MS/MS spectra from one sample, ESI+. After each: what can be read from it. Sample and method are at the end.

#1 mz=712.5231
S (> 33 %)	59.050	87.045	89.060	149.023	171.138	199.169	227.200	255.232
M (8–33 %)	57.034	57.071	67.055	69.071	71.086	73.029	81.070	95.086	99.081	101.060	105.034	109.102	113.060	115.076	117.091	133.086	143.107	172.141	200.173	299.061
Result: Low-mass fragments fit 89.060 C4H9O2+, 87.045 C4H7O2+, 81.070 C6H9+, 73.029 C3H5O2+, 71.086 C5H11+, 69.071 C5H9+, 67.055 C5H7+, 59.050 C3H7O+, 57.071 C4H9+, 57.034 C3H5O+. Possible markers: 89.060 (polyethylene glycol unit). Retention time: 32.7 min.

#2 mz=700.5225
S (> 33 %)	59.050 [C3H7O+]	89.060 [C4H9O2+]	113.060 [C6H9O2+]	255.232 [C16H31O2+]
M (8–33 %)	81.070 [C6H9+]	87.045 [C4H7O2+]	101.060 [C5H9O2+]	103.076 [C5H11O2+]	133.086	227.200 [C14H27O2+]	256.235
W (≤ 8 %)	57.034 [C3H5O+]	57.071 [C4H9+]	67.055 [C5H7+]	69.071 [C5H9+]	71.086 [C5H11+]	73.029 [C3H5O2+]	85.102 [C6H13+]	95.086 [C7H11+]	105.034 [C7H5O+]	109.102 [C8H13+]	117.091 [C6H13O2+]	149.023	299.062
Result: Ion formula probably C35H74NO12+. Confidence 0.68. Retention time: 32.7 min.
Structure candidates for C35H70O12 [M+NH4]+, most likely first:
- CCCCCCCCCCCCCC(=O)OCCOCCOCCOCCOCCOCCOCCOCCOCCOCCOC 0.33
- not listed 0.67

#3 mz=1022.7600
S (> 33 %)	89.060 [C4H9O2+]	105.034 [C7H5O+]	113.060 [C6H9O2+]
M (8–33 %)	73.029 [C3H5O2+]	86.097	87.045 [C4H7O2+]	117.091 [C6H13O2+]	133.086	173.060
W (≤ 8 %)	81.071 [C6H9+]	95.050 [C6H7O+]	95.086 [C7H11+]	99.081 [C6H11O+]	101.060 [C5H9O2+]	114.063	115.076 [C6H11O2+]	119.086 [C9H11+]	149.023	167.070 [C9H11O3+]	175.076 [C11H11O2+]	299.061
Result: Ion formula probably C51H108NO18+. The call may need more than this one scan. Confidence 0.53. Retention time: 32.7 min.

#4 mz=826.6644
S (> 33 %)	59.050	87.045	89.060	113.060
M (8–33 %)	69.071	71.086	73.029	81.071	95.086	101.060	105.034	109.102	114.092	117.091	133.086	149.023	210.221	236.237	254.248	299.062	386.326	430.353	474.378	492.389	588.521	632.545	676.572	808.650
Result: Low-mass fragments fit 89.060 C4H9O2+, 87.045 C4H7O2+, 81.071 C6H9+, 73.029 C3H5O2+, 71.086 C5H11+, 69.071 C5H9+, 59.050 C3H7O+. Possible markers: 89.060 (polyethylene glycol unit). Retention time: 32.7 min.

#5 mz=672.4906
S (> 33 %)	59.050 [C3H7O+]	89.060 [C4H9O2+]	227.200 [C14H27O2+]
M (8–33 %)	57.071 [C4H9+]	81.070 [C6H9+]	87.045 [C4H7O2+]	95.086 [C7H11+]	103.076 [C5H11O2+]	113.060 [C6H9O2+]	133.086	149.023	228.204	255.232 [C16H31O2+]
W (≤ 8 %)	57.034 [C3H5O+]	67.055 [C5H7+]	69.071 [C5H9+]	71.086 [C5H11+]	73.029 [C3H5O2+]	91.058	101.060 [C5H9O2+]	105.034 [C7H5O+]	109.102 [C8H13+]	117.091 [C6H13O2+]	119.086 [C9H11+]	171.138 [C10H19O2+]	256.235	267.122 [C14H19O5+]	299.061
Result: [M+NH4]+ of C33H66O12; a weak lead is CCCCCCCCCCCC(=O)OCCOCCOCCOCCOCCOCCOCCOCCOCCOCCOC or something close to it. Confidence 0.52. Retention time: 32.7 min.
Structure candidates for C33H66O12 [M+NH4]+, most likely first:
- CCCCCCCCCCCC(=O)OCCOCCOCCOCCOCCOCCOCCOCCOCCOCCOC 0.40
- not listed 0.60

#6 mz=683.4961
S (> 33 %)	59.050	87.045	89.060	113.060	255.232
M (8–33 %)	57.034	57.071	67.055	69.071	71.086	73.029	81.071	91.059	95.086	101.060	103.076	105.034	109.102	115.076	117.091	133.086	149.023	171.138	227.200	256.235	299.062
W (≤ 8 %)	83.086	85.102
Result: Low-mass fragments fit 89.060 C4H9O2+, 87.045 C4H7O2+, 85.102 C6H13+, 83.086 C6H11+, 81.071 C6H9+, 73.029 C3H5O2+, 71.086 C5H11+, 69.071 C5H9+, 67.055 C5H7+, 59.050 C3H7O+, 57.071 C4H9+, 57.034 C3H5O+. Possible markers: 89.060 (polyethylene glycol unit). Retention time: 32.7 min.

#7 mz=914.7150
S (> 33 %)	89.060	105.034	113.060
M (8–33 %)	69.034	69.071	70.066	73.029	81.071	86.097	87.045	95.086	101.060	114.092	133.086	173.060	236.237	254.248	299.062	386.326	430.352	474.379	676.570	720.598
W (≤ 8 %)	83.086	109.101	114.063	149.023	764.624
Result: Low-mass fragments fit 89.060 C4H9O2+, 87.045 C4H7O2+, 86.097 C5H12N+, 83.086 C6H11+, 81.071 C6H9+, 73.029 C3H5O2+, 70.066 C4H8N+, 69.071 C5H9+. Possible markers: 89.060 (polyethylene glycol unit). Retention time: 32.8 min.

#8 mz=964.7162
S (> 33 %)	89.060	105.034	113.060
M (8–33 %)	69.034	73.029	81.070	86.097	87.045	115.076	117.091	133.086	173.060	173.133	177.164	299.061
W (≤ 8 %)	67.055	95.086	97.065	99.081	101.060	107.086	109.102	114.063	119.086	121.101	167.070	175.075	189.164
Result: Low-mass fragments fit 89.060 C4H9O2+, 87.045 C4H7O2+, 86.097 C5H12N+, 81.070 C6H9+, 73.029 C3H5O2+. Possible markers: 89.060 (polyethylene glycol unit). Retention time: 32.8 min.

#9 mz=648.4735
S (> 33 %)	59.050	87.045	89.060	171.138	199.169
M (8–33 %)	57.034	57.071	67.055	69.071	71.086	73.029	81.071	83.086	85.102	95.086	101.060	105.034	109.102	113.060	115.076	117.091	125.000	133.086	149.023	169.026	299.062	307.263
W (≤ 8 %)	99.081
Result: Low-mass fragments fit 89.060 C4H9O2+, 87.045 C4H7O2+, 85.102 C6H13+, 83.086 C6H11+, 81.071 C6H9+, 73.029 C3H5O2+, 71.086 C5H11+, 69.071 C5H9+, 67.055 C5H7+, 59.050 C3H7O+, 57.071 C4H9+, 57.034 C3H5O+. Possible markers: 89.060 (polyethylene glycol unit). Retention time: 32.8 min.

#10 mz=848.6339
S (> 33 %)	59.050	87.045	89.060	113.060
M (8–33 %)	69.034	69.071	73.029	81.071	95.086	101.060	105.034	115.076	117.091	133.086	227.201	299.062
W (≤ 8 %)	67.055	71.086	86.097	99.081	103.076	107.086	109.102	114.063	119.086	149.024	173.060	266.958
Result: Low-mass fragments fit 89.060 C4H9O2+, 87.045 C4H7O2+, 86.097 C5H12N+, 81.071 C6H9+, 73.029 C3H5O2+, 71.086 C5H11+, 69.071 C5H9+, 67.055 C5H7+, 59.050 C3H7O+. Possible markers: 89.060 (polyethylene glycol unit). Retention time: 32.8 min.

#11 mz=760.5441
S (> 33 %)	59.050 [C3H7O+]	87.045 [C4H7O2+]	89.060 [C4H9O2+]	113.060 [C6H9O2+]	227.200 [C14H27O2+]
M (8–33 %)	57.034 [C3H5O+]	57.071 [C4H9+]	67.055 [C5H7+]	69.071 [C5H9+]	71.086 [C5H11+]	73.029 [C3H5O2+]	81.071 [C6H9+]	95.086 [C7H11+]	101.060 [C5H9O2+]	103.076 [C5H11O2+]	105.034 [C7H5O+]	109.102 [C8H13+]	133.086	149.023	173.059	228.204	299.061	307.263 [C20H35O2+]
W (≤ 8 %)	69.034 [C4H5O+]	73.066 [C4H9O+]	83.086 [C6H11+]	91.059	117.091 [C6H13O2+]
Result: [M+NH4]+ of C37H74O14; a weak lead is CCCCCCCCCCCC(=O)OCCOCCOCCOCCOCCOCCOCCOCCOCCOCCOCCOCCOC or something close to it. Confidence 0.51. Retention time: 32.8 min.
Structure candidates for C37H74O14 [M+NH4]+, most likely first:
- CCCCCCCCCCCC(=O)OCCOCCOCCOCCOCCOCCOCCOCCOCCOCCOCCOCCOC 0.33
- not listed 0.67

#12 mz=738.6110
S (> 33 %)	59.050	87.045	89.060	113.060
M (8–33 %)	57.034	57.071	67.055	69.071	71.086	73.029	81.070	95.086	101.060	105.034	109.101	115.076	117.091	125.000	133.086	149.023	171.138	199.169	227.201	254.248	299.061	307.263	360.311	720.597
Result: Low-mass fragments fit 89.060 C4H9O2+, 87.045 C4H7O2+, 81.070 C6H9+, 73.029 C3H5O2+, 71.086 C5H11+, 69.071 C5H9+, 67.055 C5H7+, 59.050 C3H7O+, 57.071 C4H9+, 57.034 C3H5O+. Possible markers: 89.060 (polyethylene glycol unit). Formula candidates: C40H84NO10+ 0.32. Retention time: 32.8 min.

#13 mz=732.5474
S (> 33 %)	59.050 [C3H7O+]	89.060 [C4H9O2+]	113.060 [C6H9O2+]	255.232 [C16H31O2+]
M (8–33 %)	57.034 [C3H5O+]	57.071 [C4H9+]	67.055 [C5H7+]	69.071 [C5H9+]	71.086 [C5H11+]	73.029 [C3H5O2+]	81.071 [C6H9+]	87.045 [C4H7O2+]	95.086 [C7H11+]	101.060 [C5H9O2+]	105.034 [C7H5O+]	109.102 [C8H13+]	115.076 [C6H11O2+]	117.091 [C6H13O2+]	119.086 [C9H11+]	133.086	149.023	256.235	299.061	307.262 [C20H35O2+]
W (≤ 8 %)	83.086 [C6H11+]	93.070 [C7H9+]	121.101 [C9H13+]	123.117 [C9H15+]
Result: Ion formula probably C36H78NO13+. Confidence 0.68. Retention time: 32.9 min.
Structure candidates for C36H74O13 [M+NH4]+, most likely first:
- CCCCCCCCCCCCOCCOCCOCCOCCOCCOCCOCCOCCOCCOCCOCCOCCO 0.29
- CCCCCCCOCCOCCOCCOCCOCCOCCOCCOCCOCCOCCOCCOCCOCCCCC 0.08
- CCCCCCCCOCCOCCOCCOCCOCCOCCOCCOCCOCCOCCOCCOCCOCCCC 0.07
- CCCCCCCCCCCCC(O)COCCOCCOCCOCCOCCOCCOCCOCCOCCOCCOCCO 0.07
- CCCCCCCOCCOCCOCCOCCOCCOCCOCCOCCOCCOCCOCCOCCOCC(C)CC 0.05
- not listed 0.44

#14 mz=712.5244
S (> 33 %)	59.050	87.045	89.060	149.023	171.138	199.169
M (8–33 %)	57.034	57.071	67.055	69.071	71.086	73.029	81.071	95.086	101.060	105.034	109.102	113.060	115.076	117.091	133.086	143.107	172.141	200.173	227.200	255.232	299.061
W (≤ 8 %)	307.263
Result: Low-mass fragments fit 89.060 C4H9O2+, 87.045 C4H7O2+, 81.071 C6H9+, 73.029 C3H5O2+, 71.086 C5H11+, 69.071 C5H9+, 67.055 C5H7+, 59.050 C3H7O+, 57.071 C4H9+, 57.034 C3H5O+. Possible markers: 89.060 (polyethylene glycol unit). Retention time: 32.9 min.

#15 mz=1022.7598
S (> 33 %)	89.060 [C4H9O2+]	113.060 [C6H9O2+]
M (8–33 %)	73.029 [C3H5O2+]	86.097	87.045 [C4H7O2+]	105.034 [C7H5O+]	117.091 [C6H13O2+]	133.086	173.060
W (≤ 8 %)	81.071 [C6H9+]	95.050 [C6H7O+]	99.081 [C6H11O+]	100.113	101.060 [C5H9O2+]	104.107	114.063	115.076 [C6H11O2+]	119.086 [C9H11+]	149.024	167.070 [C9H11O3+]	169.101 [C13H13+]	175.076 [C11H11O2+]	184.074	382.233
Result: Ion formula probably C51H108NO18+. The call may need more than this one scan. Confidence 0.51. Retention time: 32.9 min.

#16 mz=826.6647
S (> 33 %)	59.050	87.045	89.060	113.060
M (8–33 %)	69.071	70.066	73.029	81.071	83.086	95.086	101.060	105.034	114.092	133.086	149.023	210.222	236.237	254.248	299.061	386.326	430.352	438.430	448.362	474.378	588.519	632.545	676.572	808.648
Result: Low-mass fragments fit 89.060 C4H9O2+, 87.045 C4H7O2+, 83.086 C6H11+, 81.071 C6H9+, 73.029 C3H5O2+, 70.066 C4H8N+, 69.071 C5H9+, 59.050 C3H7O+. Possible markers: 89.060 (polyethylene glycol unit). Retention time: 32.9 min.

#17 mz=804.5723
S (> 33 %)	113.060 [C6H9O2+]	115.076 [C6H11O2+]	117.091 [C6H13O2+]	133.086	175.133 [C9H19O3+]	227.201 [C14H27O2+]	299.062
M (8–33 %)	119.086 [C9H11+]	149.023	157.122 [C9H17O2+]	173.060	175.076 [C11H11O2+]	177.112	199.169 [C12H23O2+]	228.204	233.175 [C12H25O4+]	283.262 [C18H35O2+]	300.062	301.142	307.263 [C20H35O2+]	309.279 [C20H37O2+]	413.266
W (≤ 8 %)	121.102 [C9H13+]	167.070 [C9H11O3+]	171.138 [C10H19O2+]	195.082 [C14H11O+]	323.258 [C20H35O3+]	414.270
Result: Ion formula probably C43H83NO10P+. The call may need more than this one scan. Confidence 0.60. Retention time: 32.9 min.

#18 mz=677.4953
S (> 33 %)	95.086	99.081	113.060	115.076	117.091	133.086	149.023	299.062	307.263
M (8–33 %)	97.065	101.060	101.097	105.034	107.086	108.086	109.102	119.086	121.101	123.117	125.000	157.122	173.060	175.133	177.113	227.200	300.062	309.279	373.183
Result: No annotation. Retention time: 32.9 min.

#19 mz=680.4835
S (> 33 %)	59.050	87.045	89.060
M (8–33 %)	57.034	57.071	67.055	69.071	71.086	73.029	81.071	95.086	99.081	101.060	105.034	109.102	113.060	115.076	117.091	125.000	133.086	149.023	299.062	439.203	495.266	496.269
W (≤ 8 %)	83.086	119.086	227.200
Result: Low-mass fragments fit 89.060 C4H9O2+, 87.045 C4H7O2+, 83.086 C6H11+, 81.071 C6H9+, 73.029 C3H5O2+, 71.086 C5H11+, 69.071 C5H9+, 67.055 C5H7+, 59.050 C3H7O+, 57.071 C4H9+, 57.034 C3H5O+. Possible markers: 89.060 (polyethylene glycol unit). Formula candidates: C35H71NO9P+ 0.21. Retention time: 32.9 min.

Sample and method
Sample origin: Theonella swinhoei
Instrument: Q Exactive
Strain: yellow chemotype
Data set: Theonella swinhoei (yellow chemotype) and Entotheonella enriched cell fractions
